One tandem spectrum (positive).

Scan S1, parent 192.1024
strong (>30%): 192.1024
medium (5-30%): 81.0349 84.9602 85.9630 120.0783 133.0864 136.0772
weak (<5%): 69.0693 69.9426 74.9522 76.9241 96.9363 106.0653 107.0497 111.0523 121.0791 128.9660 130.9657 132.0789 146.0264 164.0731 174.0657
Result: Best ion formula, uncertain: C11H14NO2+. Eluted at 3.6 min.

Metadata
Species: Mus musculus
Acquired on: 6545 Q-TOF LC/MS
Study design: Bronchoalveolar lavage fluid from mice with or without induced acute respiratory distress syndrome (ARDS) was profiled by untargeted metabolomics. ARDS mice were treated with engineered extracellular vesicles carrying IL10 or IL4, compared with LPS-only and sham groups and healthy controls.
Treatment: LPS ARDS plus IL10 engineered EVs
Latitude and longitude as deposited: 40.00 N, 83.02 W
Material: bronchoalveolar lavage fluid
Extract: chloroform-methanol-water (1:3:1)
Health: ARDS model
Data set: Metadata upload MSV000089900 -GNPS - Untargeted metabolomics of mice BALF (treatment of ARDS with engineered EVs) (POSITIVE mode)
